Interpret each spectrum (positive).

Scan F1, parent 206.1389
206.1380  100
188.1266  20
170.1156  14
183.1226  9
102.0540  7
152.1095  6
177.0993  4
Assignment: [M+H]+ of C9H19NO4, probably Dexpanthenol, CC(C)(CO)C(O)C(=O)NCCCO. Likely class: Fatty Acyls. Confidence 0.89. Retention 6.4 min.
Peak formulas, by exact mass: 102.0540: C4H8NO2+ (*C(=O)NCCCO); 170.1156: C9H16NO2+ (2 H2O lost); 188.1266: C9H18NO3+ (H2O lost); 206.1380: C9H20NO4+ precursor
Possible structures for C9H19NO4 [M+H]+ (probability): Dexpanthenol, CC(C)(CO)C(O)C(=O)NCCCO (89%); something else (11%)

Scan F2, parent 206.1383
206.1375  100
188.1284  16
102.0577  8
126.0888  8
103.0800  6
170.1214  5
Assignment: Likely formula C9H19NO4 ([M+H]+, ion C9H20NO4+). Retention 6.4 min.

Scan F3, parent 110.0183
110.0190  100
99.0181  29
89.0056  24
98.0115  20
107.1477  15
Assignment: Reads as magnesium adduct ion (MgC2H7O2Na+). This scan alone may not settle the call. Confidence 0.80. Retention 6.4 min.

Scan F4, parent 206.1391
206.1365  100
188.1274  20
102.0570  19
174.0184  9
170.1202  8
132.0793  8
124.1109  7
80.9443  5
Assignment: Likely formula C9H19NO4 ([M+H]+, ion C9H20NO4+). Retention 6.5 min.

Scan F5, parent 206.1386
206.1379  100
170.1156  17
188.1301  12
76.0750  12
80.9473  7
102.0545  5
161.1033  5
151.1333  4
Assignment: [M+H]+ of C9H19NO4, probably Dexpanthenol, CC(C)(CO)C(O)C(=O)NCCCO. Likely class: Fatty Acyls. Confidence 0.80. Retention 6.5 min.
Peak formulas, by exact mass: 76.0750: C3H10NO+; 102.0545: C4H8NO2+ (*C(=O)NCCCO); 170.1156: C9H16NO2+ (2 H2O lost); 188.1301: C9H18NO3+ (H2O lost); 206.1379: C9H20NO4+ precursor
Possible structures for C9H19NO4 [M+H]+ (probability): Dexpanthenol, CC(C)(CO)C(O)C(=O)NCCCO (80%); something else (20%)

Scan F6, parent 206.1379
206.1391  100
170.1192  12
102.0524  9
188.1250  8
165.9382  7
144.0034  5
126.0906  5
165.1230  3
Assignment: Likely formula C9H19NO4 ([M+H]+, ion C9H20NO4+). Retention 6.5 min.

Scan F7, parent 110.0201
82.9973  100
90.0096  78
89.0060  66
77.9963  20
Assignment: Reads as magnesium adduct ion (MgC2H7O2Na+). This scan alone may not settle the call. Confidence 0.80. Retention 6.5 min.

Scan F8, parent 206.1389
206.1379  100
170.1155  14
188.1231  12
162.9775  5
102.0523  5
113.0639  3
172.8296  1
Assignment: The ion is C9H20NO4+. This scan alone may not settle the call. Retention 6.5 min.

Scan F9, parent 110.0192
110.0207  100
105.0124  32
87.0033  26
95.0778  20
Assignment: Reads as magnesium adduct ion (MgC2H7O2Na+). This scan alone may not settle the call. Confidence 0.80. Retention 6.5 min.

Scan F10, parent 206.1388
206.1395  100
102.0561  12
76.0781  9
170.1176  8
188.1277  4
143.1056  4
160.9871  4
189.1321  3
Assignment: [M+H]+ of C9H19NO4, probably Dexpanthenol, CC(C)(CO)C(O)C(=O)NCCCO. Confidence 0.80. Retention 6.6 min.
Peak formulas, by exact mass: 102.0561: C4H8NO2+ (*C(=O)NCCCO); 143.1056: C8H15O2+ (CH5NO2 lost); 170.1176: C9H16NO2+ (2 H2O lost); 188.1277: C9H18NO3+ (H2O lost); 206.1395: C9H20NO4+ precursor
Possible structures for C9H19NO4 [M+H]+ (probability): Dexpanthenol, CC(C)(CO)C(O)C(=O)NCCCO (80%); something else (20%)

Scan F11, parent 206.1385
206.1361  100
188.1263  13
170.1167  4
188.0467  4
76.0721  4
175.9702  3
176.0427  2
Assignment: [M+H]+ of C9H19NO4; best candidate, uncertain: Dexpanthenol, CC(C)(CO)C(O)C(=O)NCCCO. This scan alone may not settle the call. Confidence 0.68. Retention 6.6 min.
Peak formulas, by exact mass: 170.1167: C9H16NO2+ (2 H2O lost); 188.1263: C9H18NO3+ (H2O lost); 206.1361: C9H20NO4+ precursor
Possible structures for C9H19NO4 [M+H]+ (probability): Dexpanthenol, CC(C)(CO)C(O)C(=O)NCCCO (68%); CC(O)CNC(=O)C(O)C(C)(C)CO (in silico) (4%); something else (28%)

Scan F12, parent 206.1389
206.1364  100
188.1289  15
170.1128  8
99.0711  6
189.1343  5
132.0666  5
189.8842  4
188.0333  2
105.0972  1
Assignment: Best ion formula, uncertain: C9H20NO4+. Confidence 0.80. Retention 6.6 min.
Peak formulas, by exact mass: 132.0666: C5H10NO3+ (C4H10O lost); 188.1289: C9H18NO3+ (H2O lost); 206.1364: C9H20NO4+ precursor
Possible structures for C9H19NO4 [M+H]+ (probability): Dexpanthenol, CC(C)(CO)C(O)C(=O)NCCCO (45%); something else (55%)

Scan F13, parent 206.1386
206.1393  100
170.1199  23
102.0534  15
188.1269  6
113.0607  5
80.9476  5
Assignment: The ion is C9H20NO4+. Retention 6.7 min.

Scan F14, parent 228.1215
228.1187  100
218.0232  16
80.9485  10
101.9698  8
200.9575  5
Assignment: The ion is C9H19NNaO4+. Another ion of the same compound would help confirm this. Retention 7.0 min.

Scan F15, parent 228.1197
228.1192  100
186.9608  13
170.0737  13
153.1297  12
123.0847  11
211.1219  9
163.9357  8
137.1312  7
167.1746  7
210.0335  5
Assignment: The ion is C9H19NNaO4+. Another ion of the same compound would help confirm this. Retention 7.1 min.

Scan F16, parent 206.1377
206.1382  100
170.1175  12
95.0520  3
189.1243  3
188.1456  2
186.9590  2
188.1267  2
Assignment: Likely formula C9H19NO4 ([M+H]+, ion C9H20NO4+). This scan alone may not settle the call. Confidence 0.90. Retention 7.2 min.
Peak formulas, by exact mass: 170.1175: C9H16NO2+ (2 H2O lost); 188.1267: C9H18NO3+ (H2O lost); 206.1382: C9H20NO4+ precursor
Possible structures for C9H19NO4 [M+H]+ (probability): Dexpanthenol, CC(C)(CO)C(O)C(=O)NCCCO (27%); something else (73%)

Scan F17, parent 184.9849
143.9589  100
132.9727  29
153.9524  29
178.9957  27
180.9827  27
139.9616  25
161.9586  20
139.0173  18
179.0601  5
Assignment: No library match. Ranked ion formulas (unconfirmed): C6H5N2OS2+ 0.55. Retention 7.3 min.

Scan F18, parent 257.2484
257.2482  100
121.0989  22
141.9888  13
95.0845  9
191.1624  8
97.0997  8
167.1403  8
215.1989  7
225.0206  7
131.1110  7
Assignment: The ion is C16H33O2+. This scan alone may not settle the call. Retention 7.6 min.

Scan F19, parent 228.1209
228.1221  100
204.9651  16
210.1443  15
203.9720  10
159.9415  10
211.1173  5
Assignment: Best ion formula, uncertain: C9H19NNaO4+. Another ion of the same compound would help confirm this. Retention 7.7 min.

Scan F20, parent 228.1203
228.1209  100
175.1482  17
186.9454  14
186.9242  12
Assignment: The ion is C9H19NNaO4+. Another ion of the same compound would help confirm this. Retention 7.7 min.

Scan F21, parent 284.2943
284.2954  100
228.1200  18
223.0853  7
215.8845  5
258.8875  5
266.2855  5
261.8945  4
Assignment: Best ion formula, uncertain: C18H38NO+. Retention 7.7 min.

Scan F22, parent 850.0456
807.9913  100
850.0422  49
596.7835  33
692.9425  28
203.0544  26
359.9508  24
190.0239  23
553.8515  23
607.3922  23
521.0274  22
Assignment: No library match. Formula: undetermined. Neutral losses: C3H6 to 807.9913. Retention 7.8 min.

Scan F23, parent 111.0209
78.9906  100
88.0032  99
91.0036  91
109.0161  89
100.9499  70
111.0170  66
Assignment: Best ion formula, uncertain: C2H8O3P+. This scan alone may not settle the call. Some main peaks are unassigned, so the spectrum may be mixed. Retention 7.9 min.

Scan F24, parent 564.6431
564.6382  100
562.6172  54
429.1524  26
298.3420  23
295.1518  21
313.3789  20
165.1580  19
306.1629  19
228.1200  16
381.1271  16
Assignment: The ion is C39H82N+. This scan alone may not settle the call. Some main peaks are unassigned, so the spectrum may be mixed. Retention 8.0 min.

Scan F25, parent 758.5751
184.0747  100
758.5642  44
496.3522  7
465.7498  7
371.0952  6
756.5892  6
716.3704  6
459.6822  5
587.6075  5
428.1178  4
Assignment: Likely formula C42H80NO8P ([M+H]+, ion C42H81NO8P+). This scan alone may not settle the call. Confidence 0.76. Retention 8.0 min.
Peak formulas, by exact mass: 496.3522: C28H51NO4P+; 587.6075: C41H79O+; 758.5642: C42H81NO8P+ precursor

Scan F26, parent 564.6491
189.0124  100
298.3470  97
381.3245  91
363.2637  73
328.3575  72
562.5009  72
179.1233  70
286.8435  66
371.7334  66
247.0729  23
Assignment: Best ion formula, uncertain: C39H82N+. This scan alone may not settle the call. Retention 8.0 min.

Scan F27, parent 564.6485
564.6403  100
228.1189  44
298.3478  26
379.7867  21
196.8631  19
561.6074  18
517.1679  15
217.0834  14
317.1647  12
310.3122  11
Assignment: Best ion formula, uncertain: C39H82N+. This scan alone may not settle the call. Some main peaks are unassigned, so the spectrum may be mixed. Retention 8.2 min.

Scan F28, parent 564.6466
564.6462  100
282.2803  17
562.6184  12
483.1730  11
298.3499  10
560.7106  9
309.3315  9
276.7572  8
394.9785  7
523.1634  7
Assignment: Best ion formula, uncertain: C39H82N+. This scan alone may not settle the call. Retention 8.2 min.

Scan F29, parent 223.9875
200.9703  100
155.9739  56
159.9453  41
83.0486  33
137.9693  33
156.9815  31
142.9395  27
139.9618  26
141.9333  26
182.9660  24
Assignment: Reads as inorganic or metal-containing ion. This scan alone may not settle the call. Confidence 0.78. Retention 8.2 min.

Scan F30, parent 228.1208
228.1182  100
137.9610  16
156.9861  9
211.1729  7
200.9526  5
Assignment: Best ion formula, uncertain: C9H19NNaO4+. Another ion of the same compound would help confirm this. Retention 8.3 min.

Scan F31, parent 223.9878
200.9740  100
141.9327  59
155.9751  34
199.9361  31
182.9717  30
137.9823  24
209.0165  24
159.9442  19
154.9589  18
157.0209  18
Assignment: Reads as inorganic or metal-containing ion. This scan alone may not settle the call. Confidence 0.77. Retention 8.3 min.

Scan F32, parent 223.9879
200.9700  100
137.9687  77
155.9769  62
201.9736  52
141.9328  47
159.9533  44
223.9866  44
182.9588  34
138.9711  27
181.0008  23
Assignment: Reads as inorganic or metal-containing ion. This scan alone may not settle the call. Confidence 0.67. Retention 8.3 min.

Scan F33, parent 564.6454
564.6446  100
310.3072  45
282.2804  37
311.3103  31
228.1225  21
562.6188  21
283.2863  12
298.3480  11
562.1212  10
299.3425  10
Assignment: The ion is C39H82N+. This scan alone may not settle the call. Some main peaks are unassigned, so the spectrum may be mixed. Retention 8.3 min.

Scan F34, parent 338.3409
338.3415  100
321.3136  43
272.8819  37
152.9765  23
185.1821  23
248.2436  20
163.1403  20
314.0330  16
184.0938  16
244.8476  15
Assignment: The ion is C22H44NO+. This scan alone may not settle the call. Some main peaks are unassigned, so the spectrum may be mixed. Retention 8.3 min.

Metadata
Acquired on: maXis
Study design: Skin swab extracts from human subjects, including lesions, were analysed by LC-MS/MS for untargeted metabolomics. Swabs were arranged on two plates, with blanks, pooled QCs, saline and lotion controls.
Run type: blank
Title: skin swabs
